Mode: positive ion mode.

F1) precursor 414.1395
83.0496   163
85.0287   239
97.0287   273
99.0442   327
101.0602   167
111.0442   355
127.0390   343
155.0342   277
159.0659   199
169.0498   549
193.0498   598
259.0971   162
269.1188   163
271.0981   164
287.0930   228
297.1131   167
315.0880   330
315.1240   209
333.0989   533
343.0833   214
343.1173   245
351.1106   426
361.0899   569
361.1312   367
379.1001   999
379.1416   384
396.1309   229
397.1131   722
Mass differences fit NH3 to 397.1131. Ion C18H24NO10+, likely [M+NH4]+ of C18H20O10; structure open. Confidence 0.95. RT 1.9 min.

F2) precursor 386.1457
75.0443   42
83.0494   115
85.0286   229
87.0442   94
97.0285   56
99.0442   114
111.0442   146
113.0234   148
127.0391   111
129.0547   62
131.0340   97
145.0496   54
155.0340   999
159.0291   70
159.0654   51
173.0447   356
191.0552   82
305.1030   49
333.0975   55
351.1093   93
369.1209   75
Ion formula probably C17H24NO9+. A better scan would help confirm this. Confidence 0.54. RT 1.9 min.

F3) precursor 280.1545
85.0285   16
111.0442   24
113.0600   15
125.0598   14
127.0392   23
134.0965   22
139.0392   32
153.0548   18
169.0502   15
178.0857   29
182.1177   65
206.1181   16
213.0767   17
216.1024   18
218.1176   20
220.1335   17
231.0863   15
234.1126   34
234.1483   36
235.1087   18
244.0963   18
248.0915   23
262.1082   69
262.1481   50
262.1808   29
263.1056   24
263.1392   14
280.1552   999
Mass differences fit CH2O2 to 234.1483, C2H6O to 234.1126, C2H4O2 to 220.1335, C6H10O4 to 134.0965. Ion formula probably C15H22NO4+. Confidence 0.81. RT 1.9 min.

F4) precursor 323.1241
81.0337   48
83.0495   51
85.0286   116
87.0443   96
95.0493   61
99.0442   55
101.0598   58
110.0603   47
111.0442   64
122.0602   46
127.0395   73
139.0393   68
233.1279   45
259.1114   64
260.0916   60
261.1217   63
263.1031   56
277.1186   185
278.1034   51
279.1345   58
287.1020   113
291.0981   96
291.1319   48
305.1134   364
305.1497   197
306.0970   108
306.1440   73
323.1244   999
Mass differences fit NH3 to 306.0970, H2O to 305.1134, 2 H2O to 287.1020, CH2O2 to 277.1186. Ion formula probably C15H19N2O6+. Confidence 0.78. RT 1.9 min.

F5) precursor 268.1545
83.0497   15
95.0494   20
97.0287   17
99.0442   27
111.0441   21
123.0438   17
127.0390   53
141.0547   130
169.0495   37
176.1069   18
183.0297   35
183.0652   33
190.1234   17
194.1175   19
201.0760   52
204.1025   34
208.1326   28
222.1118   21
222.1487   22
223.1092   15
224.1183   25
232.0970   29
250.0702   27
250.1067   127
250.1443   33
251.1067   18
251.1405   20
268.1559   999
Mass differences fit H2O to 250.1443, CH2O2 to 222.1487, C2H6O to 222.1118, C2H4O2 to 208.1326. Ion C14H22NO4+, likely [M+H]+ of C14H21NO4; structure open. Confidence 0.78. RT 1.8 min.

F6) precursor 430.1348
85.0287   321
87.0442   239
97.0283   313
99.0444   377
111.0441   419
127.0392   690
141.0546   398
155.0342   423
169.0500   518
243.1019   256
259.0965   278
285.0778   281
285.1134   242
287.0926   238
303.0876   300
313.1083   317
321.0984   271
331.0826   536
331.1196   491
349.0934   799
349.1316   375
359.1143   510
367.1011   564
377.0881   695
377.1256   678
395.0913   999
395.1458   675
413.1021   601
Ion C18H24NO11+, likely [M+NH4]+ of C18H20O11; structure open. RT 2.0 min.

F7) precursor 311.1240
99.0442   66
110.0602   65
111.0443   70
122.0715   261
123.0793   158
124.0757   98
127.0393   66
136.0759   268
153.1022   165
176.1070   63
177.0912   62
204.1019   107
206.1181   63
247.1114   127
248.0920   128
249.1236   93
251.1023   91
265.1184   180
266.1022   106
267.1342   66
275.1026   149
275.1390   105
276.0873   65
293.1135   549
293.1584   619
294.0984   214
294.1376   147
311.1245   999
Mass differences fit NH3 to 294.0984, H2O to 293.1135, 2 H2O to 275.1026, CH2O2 to 265.1184. Ion C14H19N2O6+, likely [M+H]+ of C14H18N2O6; structure open. Confidence 0.73. RT 1.9 min.

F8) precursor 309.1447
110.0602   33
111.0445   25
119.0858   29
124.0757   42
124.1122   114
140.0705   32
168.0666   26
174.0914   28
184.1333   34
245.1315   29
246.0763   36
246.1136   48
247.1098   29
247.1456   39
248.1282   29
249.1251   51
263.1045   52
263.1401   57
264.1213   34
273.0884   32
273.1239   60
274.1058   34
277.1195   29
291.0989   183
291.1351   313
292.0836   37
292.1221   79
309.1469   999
Mass differences fit H2O to 291.1351, 2 H2O to 273.1239, CH2O2 to 263.1401. Fragments with one fitting formula: 140.0705 C7H10NO2+, 124.1122 C8H14N+, 124.0757 C7H10NO+, 119.0858 C9H11+, 110.0602 C6H8NO+. RT 2.0 min.

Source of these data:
Source given for the study: environmental samples
MS platform: Q Exactive
Preparation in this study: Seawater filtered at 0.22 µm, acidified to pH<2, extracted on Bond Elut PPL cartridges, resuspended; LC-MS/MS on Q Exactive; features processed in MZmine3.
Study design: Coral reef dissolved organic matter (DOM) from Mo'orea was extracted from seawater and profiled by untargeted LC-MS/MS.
Setting: coral reef, Mo'orea
Method: Q Exactive LC-MS/MS, PPL extract
Material: seawater DOM (PPL extract)
Data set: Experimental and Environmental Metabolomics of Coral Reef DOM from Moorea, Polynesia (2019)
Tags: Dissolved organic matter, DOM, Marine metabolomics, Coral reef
